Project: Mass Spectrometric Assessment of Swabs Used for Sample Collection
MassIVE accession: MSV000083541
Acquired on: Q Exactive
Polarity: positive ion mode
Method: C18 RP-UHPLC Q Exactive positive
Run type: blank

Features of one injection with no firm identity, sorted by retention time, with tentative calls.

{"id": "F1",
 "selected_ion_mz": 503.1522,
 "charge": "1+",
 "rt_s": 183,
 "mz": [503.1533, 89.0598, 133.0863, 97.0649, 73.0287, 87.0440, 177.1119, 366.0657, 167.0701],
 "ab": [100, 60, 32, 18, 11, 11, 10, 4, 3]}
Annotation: Candidate ion formulas, none certain: C23H28NaO11+ 0.59; C25H27O11+ 0.33. Top candidate: [M+Na]+ of C23H28O11. If C23H28NaO11+: assigned ions: 177.1119 C8H17O4+, 167.0701 C9H11O3+, 133.0863 C6H13O3+, 97.0649 C6H9O+, 89.0598 C4H9O2+, 87.0440 C4H7O2+, 73.0287 C3H5O2+.

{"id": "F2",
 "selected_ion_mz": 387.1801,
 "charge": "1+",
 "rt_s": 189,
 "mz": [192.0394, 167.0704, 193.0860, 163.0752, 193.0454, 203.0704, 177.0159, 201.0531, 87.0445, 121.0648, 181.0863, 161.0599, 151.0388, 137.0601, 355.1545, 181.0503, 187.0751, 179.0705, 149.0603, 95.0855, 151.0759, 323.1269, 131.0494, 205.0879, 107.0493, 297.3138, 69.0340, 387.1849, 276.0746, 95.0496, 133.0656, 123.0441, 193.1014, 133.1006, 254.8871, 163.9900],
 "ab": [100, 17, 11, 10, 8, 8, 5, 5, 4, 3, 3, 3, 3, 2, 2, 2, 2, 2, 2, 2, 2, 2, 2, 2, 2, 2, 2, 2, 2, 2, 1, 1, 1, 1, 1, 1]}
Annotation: Best ion formula, uncertain: C22H27O6+. Some main peaks are unassigned, so the spectrum may be mixed.

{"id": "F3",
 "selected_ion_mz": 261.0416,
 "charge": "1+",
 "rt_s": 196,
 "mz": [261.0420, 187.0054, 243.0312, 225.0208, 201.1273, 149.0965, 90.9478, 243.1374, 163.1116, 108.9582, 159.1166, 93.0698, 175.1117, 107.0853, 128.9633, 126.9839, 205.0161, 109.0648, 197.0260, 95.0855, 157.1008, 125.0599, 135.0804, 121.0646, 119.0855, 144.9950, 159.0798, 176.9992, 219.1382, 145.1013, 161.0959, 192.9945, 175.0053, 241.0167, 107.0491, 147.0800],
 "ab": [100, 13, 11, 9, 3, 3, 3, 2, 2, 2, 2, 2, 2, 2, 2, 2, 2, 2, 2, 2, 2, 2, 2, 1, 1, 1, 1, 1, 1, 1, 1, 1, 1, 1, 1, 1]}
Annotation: Likely iron adduct ion: FeC9H17O5+. Confidence 0.73.

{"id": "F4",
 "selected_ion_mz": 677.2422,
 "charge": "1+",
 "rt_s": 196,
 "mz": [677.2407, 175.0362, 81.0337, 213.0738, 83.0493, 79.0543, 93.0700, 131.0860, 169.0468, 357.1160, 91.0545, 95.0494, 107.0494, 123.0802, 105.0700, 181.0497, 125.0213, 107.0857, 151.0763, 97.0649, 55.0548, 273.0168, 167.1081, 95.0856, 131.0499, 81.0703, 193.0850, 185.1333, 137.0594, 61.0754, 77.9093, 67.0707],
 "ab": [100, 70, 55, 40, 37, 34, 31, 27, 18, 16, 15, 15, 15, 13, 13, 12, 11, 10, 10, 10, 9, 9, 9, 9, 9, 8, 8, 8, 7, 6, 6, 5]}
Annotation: Likely formula C31H42O15 ([M+Na]+, ion C31H42NaO15+). Confidence 0.76.
Fragment ions: 55.0548: C4H7+; 79.0543: C6H7+; 81.0337: C5H5O+; 81.0703: C6H9+; 83.0493: C5H7O+; 91.0545: C7H7+; 93.0700: C7H9+; 95.0494: C6H7O+; 95.0856: C7H11+; 97.0649: C6H9O+; 105.0700: C8H9+; 107.0494: C7H7O+; 107.0857: C8H11+; 123.0802: C8H11O+; 125.0213: C4H6NaO3+; 131.0499: C9H7O+; 131.0860: C10H11+; 137.0594: C8H9O2+; 151.0763: C9H11O2+; 169.0468: C6H10NaO4+; 175.0362: C8H8NaO3+; 181.0497: C9H9O4+; 185.1333: C14H17+; 213.0738: C8H14NaO5+; 357.1160: C14H22NaO9+; 677.2407: C31H42NaO15+ precursor

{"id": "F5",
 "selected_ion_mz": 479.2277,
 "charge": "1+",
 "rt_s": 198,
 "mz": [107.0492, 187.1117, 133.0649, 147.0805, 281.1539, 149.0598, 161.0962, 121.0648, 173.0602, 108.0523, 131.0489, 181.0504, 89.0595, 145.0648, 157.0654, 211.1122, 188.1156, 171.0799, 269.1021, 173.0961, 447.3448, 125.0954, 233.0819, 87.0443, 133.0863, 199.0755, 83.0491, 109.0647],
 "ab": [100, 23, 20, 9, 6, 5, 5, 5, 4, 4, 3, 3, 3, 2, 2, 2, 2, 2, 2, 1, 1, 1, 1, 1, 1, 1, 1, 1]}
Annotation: [M+H]+ of C25H34O9; a weak lead is OCC1OC(OC(CCc2ccc(O)cc2)CC(O)CCc2ccc(O)cc2)C(O)C(O)C1O or something close to it. Confidence 0.51.
Structure candidates for C25H34O9 [M+H]+, most likely first: OCC1OC(OC(CCc2ccc(O)cc2)CC(O)CCc2ccc(O)cc2)C(O)C(O)C1O: 0.19; something else: 0.81
Fragment ions: 107.0492: C7H7O+; 121.0648: C8H9O+; 133.0649: C9H9O+; 147.0805: C10H11O+; 149.0598: C9H9O2+; 161.0962: C11H13O+; 173.0602: C11H9O2+; 187.1117: C13H15O+; 281.1539: C19H21O2+

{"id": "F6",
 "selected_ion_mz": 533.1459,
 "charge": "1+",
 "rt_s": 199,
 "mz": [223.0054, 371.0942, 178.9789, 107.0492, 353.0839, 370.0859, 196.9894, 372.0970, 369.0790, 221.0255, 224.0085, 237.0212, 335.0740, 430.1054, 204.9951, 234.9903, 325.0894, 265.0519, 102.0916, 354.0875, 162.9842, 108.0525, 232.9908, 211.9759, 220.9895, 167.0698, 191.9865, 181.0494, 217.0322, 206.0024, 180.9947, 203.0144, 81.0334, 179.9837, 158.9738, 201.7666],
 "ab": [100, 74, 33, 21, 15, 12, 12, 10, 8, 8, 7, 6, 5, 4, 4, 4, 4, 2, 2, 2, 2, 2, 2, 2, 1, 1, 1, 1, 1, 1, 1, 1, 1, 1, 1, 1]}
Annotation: Losses from the precursor: C6H10O5 to 371.0942, C6H12O6 to 353.0839. Fragments with one fitting formula: 107.0492 C7H7O+.

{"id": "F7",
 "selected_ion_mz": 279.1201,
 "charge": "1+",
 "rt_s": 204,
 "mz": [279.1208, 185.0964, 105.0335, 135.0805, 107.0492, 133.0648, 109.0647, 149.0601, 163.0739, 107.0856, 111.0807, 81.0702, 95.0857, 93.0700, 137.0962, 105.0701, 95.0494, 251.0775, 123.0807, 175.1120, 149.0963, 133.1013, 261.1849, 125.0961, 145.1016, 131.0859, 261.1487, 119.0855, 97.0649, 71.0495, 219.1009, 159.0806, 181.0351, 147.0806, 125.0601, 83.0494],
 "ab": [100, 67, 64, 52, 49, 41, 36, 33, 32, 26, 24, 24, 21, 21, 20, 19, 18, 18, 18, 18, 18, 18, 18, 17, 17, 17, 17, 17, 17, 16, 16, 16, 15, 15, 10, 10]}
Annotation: Likely formula C13H20O5 ([M+Na]+, ion C13H20NaO5+). Confidence 0.76.
Fragment ions: 71.0495: C4H7O+; 81.0702: C6H9+; 83.0494: C5H7O+; 93.0700: C7H9+; 95.0494: C6H7O+; 95.0857: C7H11+; 97.0649: C6H9O+; 105.0335: C7H5O+; 105.0701: C8H9+; 107.0492: C7H7O+; 107.0856: C8H11+; 109.0647: C7H9O+; 111.0807: C7H11O+; 119.0855: C9H11+; 123.0807: C8H11O+; 125.0601: C7H9O2+; 125.0961: C8H13O+; 131.0859: C10H11+; 133.0648: C9H9O+; 133.1013: C10H13+; 135.0805: C9H11O+; 137.0962: C9H13O+; 145.1016: C11H13+; 147.0806: C10H11O+; 149.0601: C9H9O2+; 149.0963: C10H13O+; 159.0806: C11H11O+; 163.0739: C8H12NaO2+; 175.1120: C12H15O+; 185.0964: C13H13O+ (H7NaO4 lost); 219.1009: C13H15O3+ (H5NaO2 lost); 279.1208: C13H20NaO5+ precursor

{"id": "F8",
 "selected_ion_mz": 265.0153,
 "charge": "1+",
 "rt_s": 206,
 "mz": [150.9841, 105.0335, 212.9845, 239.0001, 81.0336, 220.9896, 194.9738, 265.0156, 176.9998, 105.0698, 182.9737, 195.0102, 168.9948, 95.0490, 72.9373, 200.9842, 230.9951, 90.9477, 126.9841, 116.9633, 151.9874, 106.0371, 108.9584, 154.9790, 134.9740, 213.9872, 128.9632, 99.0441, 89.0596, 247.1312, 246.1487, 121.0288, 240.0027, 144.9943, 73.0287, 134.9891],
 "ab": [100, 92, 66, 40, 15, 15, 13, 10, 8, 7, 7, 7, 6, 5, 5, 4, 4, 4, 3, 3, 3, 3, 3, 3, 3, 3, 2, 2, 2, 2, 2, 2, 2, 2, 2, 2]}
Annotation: Likely iron adduct ion: FeC11H13O4+. Confidence 0.84.

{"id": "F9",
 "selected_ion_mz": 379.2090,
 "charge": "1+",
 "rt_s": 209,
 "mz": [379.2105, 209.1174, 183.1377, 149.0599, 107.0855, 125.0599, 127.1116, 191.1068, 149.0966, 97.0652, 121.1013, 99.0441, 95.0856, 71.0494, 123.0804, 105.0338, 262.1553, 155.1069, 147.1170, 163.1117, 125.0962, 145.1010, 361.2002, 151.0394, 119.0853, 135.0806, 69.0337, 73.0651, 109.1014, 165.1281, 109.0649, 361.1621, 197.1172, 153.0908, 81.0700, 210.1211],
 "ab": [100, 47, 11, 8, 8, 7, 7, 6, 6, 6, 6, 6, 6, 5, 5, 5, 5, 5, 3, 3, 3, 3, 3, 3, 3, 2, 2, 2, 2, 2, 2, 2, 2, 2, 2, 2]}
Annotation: Best ion formula, uncertain: C19H32NaO6+. Another ion of the same compound would help confirm this. Confidence 0.89.
Fragment ions: 69.0337: C4H5O+; 71.0494: C4H7O+; 73.0651: C4H9O+; 81.0700: C6H9+; 95.0856: C7H11+; 97.0652: C6H9O+; 99.0441: C5H7O2+; 105.0338: C7H5O+; 107.0855: C8H11+; 109.0649: C7H9O+; 109.1014: C8H13+; 119.0853: C9H11+; 121.1013: C9H13+; 123.0804: C8H11O+; 125.0599: C7H9O2+; 125.0962: C8H13O+; 127.1116: C8H15O+; 135.0806: C9H11O+; 145.1010: C11H13+; 147.1170: C11H15+; 149.0599: C9H9O2+; 149.0966: C10H13O+; 151.0394: C8H7O3+; 153.0908: C9H13O2+; 155.1069: C9H15O2+; 163.1117: C11H15O+; 165.1281: C11H17O+; 183.1377: C11H19O2+; 191.1068: C12H15O2+; 197.1172: C11H17O3+; 209.1174: C12H17O3+; 262.1553: C16H22O3+•; 361.2002: C19H30NaO5+ (H2O lost); 379.2105: C19H32NaO6+ precursor

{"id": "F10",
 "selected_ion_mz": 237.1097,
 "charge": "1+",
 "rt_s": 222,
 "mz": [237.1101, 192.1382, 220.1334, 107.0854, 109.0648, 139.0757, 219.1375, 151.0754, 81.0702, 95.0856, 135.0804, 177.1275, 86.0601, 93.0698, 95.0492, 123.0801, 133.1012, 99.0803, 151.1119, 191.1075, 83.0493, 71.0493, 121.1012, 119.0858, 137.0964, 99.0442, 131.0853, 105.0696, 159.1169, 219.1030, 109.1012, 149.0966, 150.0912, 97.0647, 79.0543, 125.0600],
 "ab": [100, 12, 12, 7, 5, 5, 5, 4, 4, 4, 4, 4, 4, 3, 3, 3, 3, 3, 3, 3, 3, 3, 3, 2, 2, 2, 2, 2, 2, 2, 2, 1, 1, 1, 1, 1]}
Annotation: Ion formula C11H18NaO4+; adduct and structure open. Another ion of the same compound would help confirm this. Confidence 0.97.
Fragment ions: 71.0493: C4H7O+; 79.0543: C6H7+; 81.0702: C6H9+; 83.0493: C5H7O+; 93.0698: C7H9+; 95.0492: C6H7O+; 95.0856: C7H11+; 97.0647: C6H9O+; 99.0442: C5H7O2+; 99.0803: C6H11O+; 105.0696: C8H9+; 107.0854: C8H11+; 109.0648: C7H9O+; 109.1012: C8H13+; 119.0858: C9H11+; 121.1012: C9H13+; 123.0801: C8H11O+; 125.0600: C7H9O2+; 131.0853: C10H11+; 133.1012: C10H13+; 135.0804: C9H11O+; 137.0964: C9H13O+; 139.0757: C8H11O2+ (C3H7NaO2 lost); 149.0966: C10H13O+ (CH5NaO3 lost); 151.0754: C9H11O2+ (C2H7NaO2 lost); 151.1119: C10H15O+ (CH3NaO3 lost); 237.1101: C11H18NaO4+ precursor

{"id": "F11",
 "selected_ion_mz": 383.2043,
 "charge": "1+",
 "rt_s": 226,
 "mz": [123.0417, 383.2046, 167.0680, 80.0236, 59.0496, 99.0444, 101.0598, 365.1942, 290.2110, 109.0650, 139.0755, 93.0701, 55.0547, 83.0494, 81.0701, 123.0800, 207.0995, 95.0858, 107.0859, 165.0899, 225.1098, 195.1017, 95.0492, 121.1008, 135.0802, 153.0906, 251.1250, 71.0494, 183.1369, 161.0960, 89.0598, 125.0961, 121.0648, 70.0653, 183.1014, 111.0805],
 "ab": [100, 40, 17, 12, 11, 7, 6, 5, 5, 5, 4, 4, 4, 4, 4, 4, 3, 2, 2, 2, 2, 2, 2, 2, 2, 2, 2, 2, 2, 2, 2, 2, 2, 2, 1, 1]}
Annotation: Fragments with one fitting formula: 101.0598 C5H9O2+, 99.0444 C5H7O2+, 59.0496 C3H7O+. Candidate ion formulas, none certain: C18H32NaO7+ 0.11.

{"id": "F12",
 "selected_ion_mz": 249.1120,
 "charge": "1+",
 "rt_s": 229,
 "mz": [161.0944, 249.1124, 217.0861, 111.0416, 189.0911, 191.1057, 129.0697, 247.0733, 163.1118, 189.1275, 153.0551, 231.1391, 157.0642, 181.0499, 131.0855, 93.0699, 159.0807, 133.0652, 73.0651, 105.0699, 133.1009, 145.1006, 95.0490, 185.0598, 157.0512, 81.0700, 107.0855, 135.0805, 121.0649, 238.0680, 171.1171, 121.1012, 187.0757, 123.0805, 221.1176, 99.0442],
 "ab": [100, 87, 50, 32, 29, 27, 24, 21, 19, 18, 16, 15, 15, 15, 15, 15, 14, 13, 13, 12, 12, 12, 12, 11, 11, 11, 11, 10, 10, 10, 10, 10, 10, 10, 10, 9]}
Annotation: Best ion formula, uncertain: C14H17O4+. Confidence 0.83.
Structure candidates for C14H16O4 [M+H]+, most likely first: COC(=O)C1C=CCC2C(=O)C=C(C)C(=O)C12C: 0.14; something else: 0.86
Fragment ions: 73.0651: C4H9O+; 81.0700: C6H9+; 93.0699: C7H9+; 95.0490: C6H7O+; 99.0442: C5H7O2+; 105.0699: C8H9+; 107.0855: C8H11+; 121.0649: C8H9O+; 121.1012: C9H13+; 123.0805: C8H11O+; 129.0697: C10H9+; 131.0855: C10H11+; 133.0652: C9H9O+; 133.1009: C10H13+; 135.0805: C9H11O+; 145.1006: C11H13+; 153.0551: C8H9O3+ (C6H8O lost); 157.0642: C11H9O+ (C3H8O3 lost); 159.0807: C11H11O+ (C3H6O3 lost); 163.1118: C11H15O+ (C3H2O3 lost); 171.1171: C13H15+ (CH2O4 lost); 181.0499: C9H9O4+ (C5H8 lost); 185.0598: C12H9O2+ (C2H8O2 lost); 187.0757: C12H11O2+ (C2H6O2 lost); 189.0911: C12H13O2+ (C2H4O2 lost); 217.0861: C13H13O3+ (CH4O lost); 221.1176: C13H17O3+ (CO lost); 249.1124: C14H17O4+ precursor

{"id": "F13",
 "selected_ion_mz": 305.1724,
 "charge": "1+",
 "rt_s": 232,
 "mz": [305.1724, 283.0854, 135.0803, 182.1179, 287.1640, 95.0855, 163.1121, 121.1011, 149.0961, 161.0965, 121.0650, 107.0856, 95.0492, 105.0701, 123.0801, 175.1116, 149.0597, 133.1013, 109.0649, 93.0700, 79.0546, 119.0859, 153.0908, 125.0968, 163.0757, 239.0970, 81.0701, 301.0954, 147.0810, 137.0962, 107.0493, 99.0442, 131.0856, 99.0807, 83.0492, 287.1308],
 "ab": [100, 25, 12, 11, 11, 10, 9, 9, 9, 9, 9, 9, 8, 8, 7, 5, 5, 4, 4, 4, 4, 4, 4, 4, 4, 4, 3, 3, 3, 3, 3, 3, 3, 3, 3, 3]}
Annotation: Fragments with one fitting formula: 163.1121 C11H15O+, 149.0961 C10H13O+, 137.0962 C9H13O+, 135.0803 C9H11O+, 133.1013 C10H13+, 125.0968 C8H13O+, 121.1011 C9H13+, 121.0650 C8H9O+, 119.0859 C9H11+, 109.0649 C7H9O+, 107.0856 C8H11+, 107.0493 C7H7O+, 105.0701 C8H9+, 99.0807 C6H11O+, 99.0442 C5H7O2+, 95.0855 C7H11+, 95.0492 C6H7O+, 93.0700 C7H9+, 83.0492 C5H7O+, 81.0701 C6H9+, 79.0546 C6H7+.

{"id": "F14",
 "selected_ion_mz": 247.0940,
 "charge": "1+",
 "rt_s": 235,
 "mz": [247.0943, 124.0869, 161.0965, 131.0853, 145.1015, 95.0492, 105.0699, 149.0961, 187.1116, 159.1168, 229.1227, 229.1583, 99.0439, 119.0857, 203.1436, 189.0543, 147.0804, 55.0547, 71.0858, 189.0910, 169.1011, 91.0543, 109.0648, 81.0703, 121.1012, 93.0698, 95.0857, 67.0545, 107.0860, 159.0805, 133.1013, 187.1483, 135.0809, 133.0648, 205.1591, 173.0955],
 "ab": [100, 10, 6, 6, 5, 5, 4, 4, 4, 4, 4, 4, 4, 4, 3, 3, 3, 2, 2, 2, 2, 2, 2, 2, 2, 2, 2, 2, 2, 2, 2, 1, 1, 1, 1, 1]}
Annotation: Best ion formula, uncertain: C12H16NaO4+. A better scan would help confirm this. Confidence 0.76.
Fragment ions: 55.0547: C4H7+; 67.0545: C5H7+; 71.0858: C5H11+; 81.0703: C6H9+; 91.0543: C7H7+; 93.0698: C7H9+; 95.0492: C6H7O+; 95.0857: C7H11+; 99.0439: C5H7O2+; 105.0699: C8H9+; 107.0860: C8H11+; 109.0648: C7H9O+; 119.0857: C9H11+; 121.1012: C9H13+; 131.0853: C10H11+; 133.0648: C9H9O+; 133.1013: C10H13+; 135.0809: C9H11O+; 145.1015: C11H13+; 147.0804: C10H11O+; 149.0961: C10H13O+ (C2H3NaO3 lost); 159.0805: C11H11O+ (CH5NaO3 lost); 161.0965: C11H13O+ (CH3NaO3 lost); 173.0955: C12H13O+ (H3NaO3 lost); 189.0910: C12H13O2+ (H3NaO2 lost); 247.0943: C12H16NaO4+ precursor

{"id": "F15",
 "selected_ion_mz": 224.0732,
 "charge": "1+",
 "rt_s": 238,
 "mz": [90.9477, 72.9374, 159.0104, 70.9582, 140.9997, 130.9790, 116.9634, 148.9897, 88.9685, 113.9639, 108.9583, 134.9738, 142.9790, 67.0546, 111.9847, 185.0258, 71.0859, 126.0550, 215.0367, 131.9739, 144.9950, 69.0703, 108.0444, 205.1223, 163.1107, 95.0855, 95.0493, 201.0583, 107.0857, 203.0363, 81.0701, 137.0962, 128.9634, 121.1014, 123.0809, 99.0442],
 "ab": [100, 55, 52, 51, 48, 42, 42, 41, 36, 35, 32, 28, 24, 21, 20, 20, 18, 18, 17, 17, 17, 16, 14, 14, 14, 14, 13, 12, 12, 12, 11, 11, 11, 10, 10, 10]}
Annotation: Likely iron adduct ion: FeC10H18NO+. Confidence 0.87.

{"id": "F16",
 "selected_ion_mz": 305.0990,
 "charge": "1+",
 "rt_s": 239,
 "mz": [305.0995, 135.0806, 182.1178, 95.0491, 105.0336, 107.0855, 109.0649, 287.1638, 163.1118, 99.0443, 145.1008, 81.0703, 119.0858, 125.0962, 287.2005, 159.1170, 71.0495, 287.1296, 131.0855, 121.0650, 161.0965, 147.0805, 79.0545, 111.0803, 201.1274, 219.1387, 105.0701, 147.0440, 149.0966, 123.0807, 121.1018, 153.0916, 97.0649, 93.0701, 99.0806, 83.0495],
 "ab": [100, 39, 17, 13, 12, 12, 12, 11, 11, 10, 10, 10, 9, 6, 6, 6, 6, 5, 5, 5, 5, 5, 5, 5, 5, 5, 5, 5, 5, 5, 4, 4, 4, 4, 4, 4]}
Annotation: Fragments with one fitting formula: 163.1118 C11H15O+, 153.0916 C9H13O2+, 149.0966 C10H13O+, 145.1008 C11H13+, 135.0806 C9H11O+, 131.0855 C10H11+, 125.0962 C8H13O+, 123.0807 C8H11O+, 121.1018 C9H13+, 121.0650 C8H9O+, 119.0858 C9H11+, 109.0649 C7H9O+, 107.0855 C8H11+, 105.0701 C8H9+, 99.0806 C6H11O+, 99.0443 C5H7O2+, 97.0649 C6H9O+, 95.0491 C6H7O+, 93.0701 C7H9+, 83.0495 C5H7O+, 81.0703 C6H9+, 79.0545 C6H7+, 71.0495 C4H7O+. Candidate ion formulas, none certain: C12H21N2O3S2+ 0.14.
